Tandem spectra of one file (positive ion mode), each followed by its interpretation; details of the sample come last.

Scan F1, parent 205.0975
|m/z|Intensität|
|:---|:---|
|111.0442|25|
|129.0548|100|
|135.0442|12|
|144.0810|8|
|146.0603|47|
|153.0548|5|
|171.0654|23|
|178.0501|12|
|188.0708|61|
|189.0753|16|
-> [M+H]+ of C11H12N2O2, probably Tryptophan, NC(Cc1c[nH]c2ccccc12)C(=O)O. Some main peaks are unassigned, so the spectrum may be mixed. Observed at 1.1 min.

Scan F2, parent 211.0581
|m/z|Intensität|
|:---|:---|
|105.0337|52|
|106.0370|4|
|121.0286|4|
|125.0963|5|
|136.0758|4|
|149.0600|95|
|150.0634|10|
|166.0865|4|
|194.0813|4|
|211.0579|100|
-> The ion is C8H12NaO5+. This ion alone may not settle the call. Observed at 1.1 min.

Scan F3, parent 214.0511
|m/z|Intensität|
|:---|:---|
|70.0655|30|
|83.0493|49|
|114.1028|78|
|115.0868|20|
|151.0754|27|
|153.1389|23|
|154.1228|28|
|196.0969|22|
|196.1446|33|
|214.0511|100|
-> The ion is C7H13NNaO3S+. This ion alone may not settle the call. Observed at 1.1 min.

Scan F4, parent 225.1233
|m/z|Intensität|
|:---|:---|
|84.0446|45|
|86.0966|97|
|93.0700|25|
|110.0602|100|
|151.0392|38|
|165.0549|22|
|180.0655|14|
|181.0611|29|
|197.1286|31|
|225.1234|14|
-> Tentative composition C11H17N2O3+. A better scan would help confirm this. Observed at 1.1 min.
Assigned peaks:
  84.0446 C4H6NO+
  86.0966 C5H12N+
  93.0700 C7H9+
  110.0602 C6H8NO+
  151.0392 C8H7O3+ (C3H10N2 lost)
  165.0549 C9H9O3+ (C2H8N2 lost)
  180.0655 C9H10NO3+ (C2H7N lost)
  181.0611 C8H9N2O3+ (C3H8 lost)
  197.1286 C10H17N2O2+ (CO lost)
  225.1234 precursor

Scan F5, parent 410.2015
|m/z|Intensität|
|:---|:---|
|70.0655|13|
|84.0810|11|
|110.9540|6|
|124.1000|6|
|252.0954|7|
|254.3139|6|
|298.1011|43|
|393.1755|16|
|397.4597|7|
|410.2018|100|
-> Tentative composition C16H29N5NaO6+. Observed at 1.1 min.
Assigned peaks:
  70.0655 C4H8N+
  84.0810 C5H10N+
  252.0954 C9H15N3NaO4+
  298.1011 C10H17N3NaO6+
  393.1755 C16H26N4NaO6+ (NH3 lost)
  410.2018 precursor

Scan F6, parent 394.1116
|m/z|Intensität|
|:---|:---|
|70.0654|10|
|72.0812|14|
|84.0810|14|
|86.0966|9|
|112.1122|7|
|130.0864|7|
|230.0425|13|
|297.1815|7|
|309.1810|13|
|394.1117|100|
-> By mass alone: 130.0864 C6H12NO2+, 112.1122 C7H14N+, 86.0966 C5H12N+, 84.0810 C5H10N+, 72.0812 C4H10N+, 70.0654 C4H8N+. Formula: undetermined. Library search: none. Observed at 1.1 min.

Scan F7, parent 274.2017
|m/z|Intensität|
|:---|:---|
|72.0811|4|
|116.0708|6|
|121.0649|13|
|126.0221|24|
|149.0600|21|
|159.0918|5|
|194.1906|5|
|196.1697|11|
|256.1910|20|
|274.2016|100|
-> Ion C14H28NO4+, likely [M+H]+ of C14H27NO4; structure open. Observed at 1.1 min.
Assigned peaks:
  72.0811 C4H10N+
  116.0708 C5H10NO2+
  121.0649 C8H9O+
  149.0600 C9H9O2+
  194.1906 C13H24N+ (CH4O4 lost)
  196.1697 C12H22NO+ (C2H6O3 lost)
  256.1910 C14H26NO3+ (H2O lost)
  274.2016 precursor
Possible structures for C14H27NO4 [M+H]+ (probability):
  0.12 CC1NC(CCCCCC(O)CC(=O)O)CCC1O (in silico)
  0.03 CCCC(O)CC1CCCC(CC(O)CC(=O)O)N1 (in silico)
  0.85 other

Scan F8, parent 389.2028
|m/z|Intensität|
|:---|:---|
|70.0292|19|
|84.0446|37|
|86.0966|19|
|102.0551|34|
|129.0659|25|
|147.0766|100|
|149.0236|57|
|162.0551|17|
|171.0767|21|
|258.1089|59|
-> [M+H]+ of C16H28N4O7; a weak lead is Leu-Glu-Gln, CC(C)CC(N)C(=O)NC(CCC(=O)O)C(=O)NC(CCC(N)=O)C(=O)O or something close to it. Observed at 1.1 min.
Assigned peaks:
  70.0292 C3H4NO+
  84.0446 C4H6NO+
  86.0966 C5H12N+
  102.0551 C4H8NO2+
  129.0659 C5H9N2O2+
  147.0766 C5H11N2O3+
  149.0236 C8H5O3+
  162.0551 C9H8NO2+
  171.0767 C7H11N2O3+
  258.1089 C10H16N3O5+

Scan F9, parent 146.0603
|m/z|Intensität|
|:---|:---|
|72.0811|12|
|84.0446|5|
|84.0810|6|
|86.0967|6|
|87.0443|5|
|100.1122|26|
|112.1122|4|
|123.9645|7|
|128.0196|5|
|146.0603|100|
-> The ion is C9H8NO+. A better scan would help confirm this. Observed at 1.2 min.

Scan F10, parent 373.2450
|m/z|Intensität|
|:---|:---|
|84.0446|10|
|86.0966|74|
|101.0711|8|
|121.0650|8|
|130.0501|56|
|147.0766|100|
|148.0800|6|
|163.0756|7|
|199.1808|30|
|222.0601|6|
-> [M+H]+ of C17H32N4O5; a weak lead is Ile-Ile-Gln, CCC(C)C(N)C(=O)NC(C(=O)NC(CCC(N)=O)C(=O)O)C(C)CC or something close to it. Class: Polypeptides. Observed at 1.2 min.
Assigned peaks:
  84.0446 C4H6NO+
  86.0966 C5H12N+
  101.0711 C4H9N2O+
  121.0650 C8H9O+
  130.0501 C5H8NO3+
  147.0766 C5H11N2O3+
  163.0756 C10H11O2+
  199.1808 C11H23N2O+
Possible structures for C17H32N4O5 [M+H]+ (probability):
  0.12 Leu-Leu-Gln, CC(C)CC(N)C(=O)NC(CC(C)C)C(=O)NC(CCC(N)=O)C(=O)O
  0.09 Ile-Ile-Gln, CCC(C)C(N)C(=O)NC(C(=O)NC(CCC(N)=O)C(=O)O)C(C)CC
  0.08 Leu-Ile-Gln, CCC(C)C(NC(=O)C(N)CC(C)C)C(=O)NC(CCC(N)=O)C(=O)O
  0.07 Ile-Leu-Gln, CCC(C)C(N)C(=O)NC(CC(C)C)C(=O)NC(CCC(N)=O)C(=O)O
  0.64 other

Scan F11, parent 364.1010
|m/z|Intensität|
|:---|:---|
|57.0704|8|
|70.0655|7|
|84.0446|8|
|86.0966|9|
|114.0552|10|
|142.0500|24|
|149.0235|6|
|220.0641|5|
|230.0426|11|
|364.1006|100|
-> By mass alone: 142.0500 C6H8NO3+, 114.0552 C5H8NO2+, 86.0966 C5H12N+, 84.0446 C4H6NO+, 70.0655 C4H8N+, 57.0704 C4H9+. Tentative formulas, best first: C15H19NNaO8+, score 0.18. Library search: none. Observed at 1.2 min.

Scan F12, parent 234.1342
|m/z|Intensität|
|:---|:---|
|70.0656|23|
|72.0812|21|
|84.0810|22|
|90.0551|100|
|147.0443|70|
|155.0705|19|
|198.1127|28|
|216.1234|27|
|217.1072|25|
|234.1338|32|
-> Ion C10H20NO5+, likely [M+H]+ of C10H19NO5; structure open. Observed at 1.2 min.
Assigned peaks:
  70.0656 C4H8N+
  72.0812 C4H10N+
  84.0810 C5H10N+
  90.0551 C3H8NO2+
  155.0705 C8H11O3+ (C2H9NO2 lost)
  198.1127 C10H16NO3+ (2 H2O lost)
  216.1234 C10H18NO4+ (H2O lost)
  217.1072 C10H17O5+ (NH3 lost)
  234.1338 precursor
Possible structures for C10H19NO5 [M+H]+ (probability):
  0.26 CC(O)C(C)(C)C(O)C(=O)NCCC(=O)O
  0.74 other

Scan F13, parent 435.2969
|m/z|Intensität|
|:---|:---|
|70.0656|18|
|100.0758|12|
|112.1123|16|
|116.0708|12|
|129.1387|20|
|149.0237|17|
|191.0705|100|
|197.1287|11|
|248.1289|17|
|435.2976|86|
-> Tentative formulas, best first: C23H39N4O4+, score 0.53. Top candidate: [M+H]+ of C23H38N4O4. If C23H39N4O4+: assigned ions: 248.1289 C14H18NO3+, 197.1287 C10H17N2O2+, 191.0705 C11H11O3+, 149.0237 C8H5O3+, 129.1387 C7H17N2+, 116.0708 C5H10NO2+, 112.1123 C7H14N+, 100.0758 C5H10NO+, 70.0656 C4H8N+. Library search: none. Observed at 1.3 min.

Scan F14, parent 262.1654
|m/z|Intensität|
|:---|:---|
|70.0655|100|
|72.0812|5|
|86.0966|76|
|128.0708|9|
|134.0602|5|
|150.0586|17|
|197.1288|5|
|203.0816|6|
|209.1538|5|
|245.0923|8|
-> Ion C12H24NO5+, likely [M+H]+ of C12H23NO5; structure open. Class: Carboxylic acids and derivatives. A better scan would help confirm this. Observed at 1.3 min.
Assigned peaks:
  70.0655 C4H8N+
  72.0812 C4H10N+
  86.0966 C5H12N+
  128.0708 C6H10NO2+
  134.0602 C8H8NO+
Possible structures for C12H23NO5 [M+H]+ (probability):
  0.11 CC(C)CC(NC(=O)C(O)C(C)(C)CO)C(=O)O
  0.04 CCC(C)C(NC(=O)C(O)C(C)(C)CO)C(=O)O (in silico)
  0.85 other

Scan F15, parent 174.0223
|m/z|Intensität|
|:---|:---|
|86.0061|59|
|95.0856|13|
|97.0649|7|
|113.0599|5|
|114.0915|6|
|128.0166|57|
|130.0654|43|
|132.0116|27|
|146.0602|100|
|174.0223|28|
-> Reads as calcium adduct ion (CaC8H8NO+). Observed at 1.3 min.

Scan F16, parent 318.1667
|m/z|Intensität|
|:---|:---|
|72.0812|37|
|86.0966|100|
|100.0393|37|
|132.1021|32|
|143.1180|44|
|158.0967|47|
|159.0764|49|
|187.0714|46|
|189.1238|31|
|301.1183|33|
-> Tentative composition C13H24N3O6+. Observed at 1.3 min.
Assigned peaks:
  72.0812 C4H10N+
  86.0966 C5H12N+
  100.0393 C4H6NO2+
  132.1021 C6H14NO2+
  143.1180 C7H15N2O+
  158.0967 C11H12N+
  159.0764 C6H11N2O3+
  187.0714 C7H11N2O4+
  189.1238 C8H17N2O3+
Possible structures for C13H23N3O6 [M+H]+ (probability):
  0.07 Gly-Glu-Leu, CC(C)CC(NC(=O)C(CCC(=O)O)NC(=O)CN)C(=O)O
  0.07 Asp-Ala-Ile, CCC(C)C(NC(=O)C(C)NC(=O)C(N)CC(=O)O)C(=O)O
  0.06 Ala-Asp-Ile, CCC(C)C(NC(=O)C(CC(=O)O)NC(=O)C(C)N)C(=O)O
  0.05 Ala-Asp-Leu, CC(C)CC(NC(=O)C(CC(=O)O)NC(=O)C(C)N)C(=O)O
  0.75 other

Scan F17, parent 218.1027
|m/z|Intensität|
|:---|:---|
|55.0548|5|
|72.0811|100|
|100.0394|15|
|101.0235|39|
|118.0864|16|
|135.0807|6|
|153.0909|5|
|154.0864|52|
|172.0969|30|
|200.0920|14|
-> [M+H]+ of C9H15NO5, probably 2-(3-carboxypropanoylamino)-3-methylbutanoic acid, CC(C)C(NC(=O)CCC(=O)O)C(=O)O. Class: Carboxylic acids and derivatives. Observed at 1.3 min.
Assigned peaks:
  55.0548 C4H7+
  72.0811 C4H10N+ valine immonium
  100.0394 C4H6NO2+
  101.0235 C4H5O3+ (piece *C(=O)CCC(=O)O)
  118.0864 C5H12NO2+ (piece *NC(C(=O)O)C(C)C)
  154.0864 C8H12NO2+ (CH2O2 + H2O lost)
  172.0969 C8H14NO3+ (CH2O2 lost)
  200.0920 C9H14NO4+ (H2O lost)
Possible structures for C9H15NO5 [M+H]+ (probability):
  0.71 2-(3-carboxypropanoylamino)-3-methylbutanoic acid, CC(C)C(NC(=O)CCC(=O)O)C(=O)O
  0.29 other

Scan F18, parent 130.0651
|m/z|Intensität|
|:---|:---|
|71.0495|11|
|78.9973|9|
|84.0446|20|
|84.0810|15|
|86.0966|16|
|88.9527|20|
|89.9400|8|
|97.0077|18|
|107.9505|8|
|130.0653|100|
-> The ion is C9H8N+. May be an in-source fragment. Observed at 1.3 min.

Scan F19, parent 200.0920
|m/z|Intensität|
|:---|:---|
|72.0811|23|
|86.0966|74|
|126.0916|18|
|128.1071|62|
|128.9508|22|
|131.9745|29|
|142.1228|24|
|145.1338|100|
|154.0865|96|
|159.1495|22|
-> Tentative composition C9H14NO4+. Observed at 1.3 min.
Assigned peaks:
  72.0811 C4H10N+
  86.0966 C5H12N+
  126.0916 C7H12NO+ (C2H2O3 lost)
  128.1071 C7H14NO+ (C2O3 lost)
  154.0865 C8H12NO2+ (CH2O2 lost)

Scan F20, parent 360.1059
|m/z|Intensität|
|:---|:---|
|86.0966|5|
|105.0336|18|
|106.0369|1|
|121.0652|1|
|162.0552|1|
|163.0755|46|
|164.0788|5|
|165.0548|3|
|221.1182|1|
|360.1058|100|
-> Ion C16H19NNaO7+, likely [M+Na]+ of C16H19NO7; structure open. This ion alone may not settle the call. Observed at 1.3 min.
Assigned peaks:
  86.0966 C5H12N+
  105.0336 C7H5O+
  163.0755 C10H11O2+
  165.0548 C9H9O3+
  360.1058 precursor

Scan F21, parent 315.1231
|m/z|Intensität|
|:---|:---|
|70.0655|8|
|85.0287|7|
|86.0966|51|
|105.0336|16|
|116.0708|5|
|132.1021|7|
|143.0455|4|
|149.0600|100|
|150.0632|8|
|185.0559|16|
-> By mass alone: 132.1021 C6H14NO2+, 116.0708 C5H10NO2+, 86.0966 C5H12N+, 85.0287 C4H5O2+, 70.0655 C4H8N+. Formula: undetermined. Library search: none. Observed at 1.3 min.

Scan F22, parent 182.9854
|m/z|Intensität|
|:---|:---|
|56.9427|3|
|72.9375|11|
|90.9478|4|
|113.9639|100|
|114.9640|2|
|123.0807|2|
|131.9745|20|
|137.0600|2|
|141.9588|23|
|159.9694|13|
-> Likely inorganic or metal-containing ion. Observed at 1.3 min.

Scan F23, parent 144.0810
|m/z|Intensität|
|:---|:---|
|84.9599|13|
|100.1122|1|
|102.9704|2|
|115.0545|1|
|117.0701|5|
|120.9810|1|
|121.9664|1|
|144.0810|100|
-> Tentative composition C10H10N+. Observed at 1.4 min.

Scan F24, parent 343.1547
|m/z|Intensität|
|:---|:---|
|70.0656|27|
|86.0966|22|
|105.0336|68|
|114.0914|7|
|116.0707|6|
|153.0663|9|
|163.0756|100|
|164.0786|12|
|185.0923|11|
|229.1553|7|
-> By mass alone: 153.0663 C7H9N2O2+, 116.0707 C5H10NO2+, 114.0914 C6H12NO+, 86.0966 C5H12N+, 70.0656 C4H8N+. Formula: undetermined. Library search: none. Observed at 1.4 min.

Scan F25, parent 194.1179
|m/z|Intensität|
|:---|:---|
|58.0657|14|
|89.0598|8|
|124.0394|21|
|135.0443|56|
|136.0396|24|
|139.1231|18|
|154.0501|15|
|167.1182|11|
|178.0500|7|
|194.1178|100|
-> Ion C11H16NO2+, likely [M+H]+ of C11H15NO2; structure open. Observed at 1.4 min.
Assigned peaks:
  58.0657 C3H8N+
  124.0394 C6H6NO2+ (C5H10 lost)
  135.0443 C8H7O2+ (C3H9N lost)
  136.0396 C7H6NO2+ (C4H10 lost)
  194.1178 precursor

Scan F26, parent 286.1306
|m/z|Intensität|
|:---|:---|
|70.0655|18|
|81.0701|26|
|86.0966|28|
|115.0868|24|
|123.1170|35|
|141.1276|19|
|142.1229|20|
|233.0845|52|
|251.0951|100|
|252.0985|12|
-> By mass alone: 142.1229 C8H16NO+, 141.1276 C9H17O+, 123.1170 C9H15+, 115.0868 C5H11N2O+, 86.0966 C5H12N+, 81.0701 C6H9+, 70.0655 C4H8N+. Formula: undetermined. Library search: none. Observed at 1.4 min.

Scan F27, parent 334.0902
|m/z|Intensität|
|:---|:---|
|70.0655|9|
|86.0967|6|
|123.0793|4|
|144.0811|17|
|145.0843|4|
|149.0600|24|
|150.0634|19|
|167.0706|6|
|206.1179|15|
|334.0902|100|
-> By mass alone: 167.0706 C9H11O3+, 144.0811 C10H10N+, 86.0967 C5H12N+, 70.0655 C4H8N+. Formula: undetermined. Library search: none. Observed at 1.4 min.

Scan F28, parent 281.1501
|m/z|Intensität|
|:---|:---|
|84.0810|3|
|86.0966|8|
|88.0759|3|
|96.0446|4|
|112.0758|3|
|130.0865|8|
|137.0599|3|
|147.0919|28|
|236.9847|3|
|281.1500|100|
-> [M+H]+ of C14H20N2O4; a weak lead is COc1cc(C=CC(=O)NCC(O)CCN)ccc1O or something close to it. A better scan would help confirm this. Observed at 1.4 min.
Assigned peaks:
  84.0810 C5H10N+
  86.0966 C5H12N+
  88.0759 C4H10NO+
  96.0446 C5H6NO+
  112.0758 C6H10NO+
  130.0865 C6H12NO2+
  137.0599 C8H9O2+
  147.0919 C9H11N2+
  281.1500 precursor
Possible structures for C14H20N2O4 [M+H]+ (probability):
  0.33 COc1cc(C=CC(=O)NCC(O)CCN)ccc1O
  0.09 COc1cc(C=CC(O)=NCCC(O)CN)ccc1O
  0.58 other

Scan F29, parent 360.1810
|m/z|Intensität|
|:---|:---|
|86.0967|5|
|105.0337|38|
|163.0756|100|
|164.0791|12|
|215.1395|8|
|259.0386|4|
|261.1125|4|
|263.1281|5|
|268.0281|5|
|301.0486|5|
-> [M+NH4]+ of C20H22O5; best candidate, uncertain: Di(propylene glycol) dibenzoate, CC(COCC(C)OC(=O)c1ccccc1)OC(=O)c1ccccc1. Class: Benzene and substituted derivatives. Observed at 1.4 min.
Assigned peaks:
  105.0337 C7H5O+
  163.0756 C10H11O2+
  263.1281 C15H19O4+ (C5H7NO lost)
Possible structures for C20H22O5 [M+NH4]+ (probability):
  0.60 Di(propylene glycol) dibenzoate, CC(COCC(C)OC(=O)c1ccccc1)OC(=O)c1ccccc1
  0.14 2-(2-benzoyloxypropoxy)propyl benzoate, CC(COC(=O)c1ccccc1)OCC(C)OC(=O)c1ccccc1
  0.06 2-(1-benzoyloxypropan-2-yloxy)propyl benzoate, CC(COC(=O)c1ccccc1)OC(C)COC(=O)c1ccccc1
  0.04 3-(3-benzoyloxypropoxy)propyl benzoate, O=C(OCCCOCCCOC(=O)c1ccccc1)c1ccccc1
  0.16 other

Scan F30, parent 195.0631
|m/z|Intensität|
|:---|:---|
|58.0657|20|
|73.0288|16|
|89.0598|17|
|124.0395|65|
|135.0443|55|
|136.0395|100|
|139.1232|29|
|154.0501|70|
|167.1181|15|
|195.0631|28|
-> Tentative composition C8H12NaO4+. A better scan would help confirm this. Some main peaks are unassigned, so the spectrum may be mixed. Observed at 1.4 min.

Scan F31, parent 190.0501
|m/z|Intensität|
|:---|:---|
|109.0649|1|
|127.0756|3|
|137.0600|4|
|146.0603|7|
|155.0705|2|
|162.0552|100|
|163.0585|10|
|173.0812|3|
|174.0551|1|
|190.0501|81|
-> [M+H]+ of C10H7NO3, probably Kynurenic acid, O=C(O)c1cc(=O)c2ccccc2[nH]1. Observed at 1.4 min.
Assigned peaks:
  146.0603 C9H8NO+ (CO2 lost)
  162.0552 C9H8NO2+ (CO lost)
  190.0501 precursor
Possible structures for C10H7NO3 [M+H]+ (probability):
  0.78 Kynurenic acid, O=C(O)c1cc(=O)c2ccccc2[nH]1
  0.22 other

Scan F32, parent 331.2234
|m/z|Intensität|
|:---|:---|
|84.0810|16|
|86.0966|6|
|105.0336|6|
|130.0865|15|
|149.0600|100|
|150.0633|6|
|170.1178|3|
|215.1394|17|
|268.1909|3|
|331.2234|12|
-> Tentative composition C16H31N2O5+. This spectrum alone may not be enough to confirm it. Observed at 1.4 min.
Assigned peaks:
  84.0810 C5H10N+
  86.0966 C5H12N+
  105.0336 C7H5O+
  130.0865 C6H12NO2+
  149.0600 C9H9O2+
  215.1394 C10H19N2O3+
  331.2234 precursor
Possible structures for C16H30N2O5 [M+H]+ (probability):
  0.06 NC(CCCCNC(=O)CCCCCCCCC(=O)O)C(=O)O (in silico)
  0.04 NCCCCC(NC(=O)CCCCCCCCC(=O)O)C(=O)O (in silico)
  0.90 other

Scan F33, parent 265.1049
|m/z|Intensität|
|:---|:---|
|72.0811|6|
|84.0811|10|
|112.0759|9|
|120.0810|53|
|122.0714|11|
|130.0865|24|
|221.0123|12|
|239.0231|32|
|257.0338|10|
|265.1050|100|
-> By mass alone: 130.0865 C6H12NO2+, 122.0714 C6H8N3+, 120.0810 C8H10N+, 112.0759 C6H10NO+, 84.0811 C5H10N+, 72.0811 C4H10N+. Formula: undetermined. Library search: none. Observed at 1.4 min.

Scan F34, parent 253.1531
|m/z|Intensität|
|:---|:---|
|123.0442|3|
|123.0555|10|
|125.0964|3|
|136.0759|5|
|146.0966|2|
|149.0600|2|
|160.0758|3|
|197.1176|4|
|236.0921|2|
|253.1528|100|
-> Ion C11H22N2NaO3+, likely [M+Na]+ of C11H22N2O3; structure open. This ion alone may not settle the call. Observed at 1.4 min.
Assigned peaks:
  123.0442 C7H7O2+
  123.0555 C6H7N2O+
  125.0964 C8H13O+
  136.0759 C8H10NO+
  146.0966 C10H12N+
  197.1176 C11H17O3+ (H5N2Na lost)
  253.1528 precursor

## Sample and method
Sample origin: Mus musculus
Mass spectrometer: Q Exactive
Material: feces
Method: C18 positive mode DDA Q Exactive
Project: Maternal Infant Mouse Antibiotics
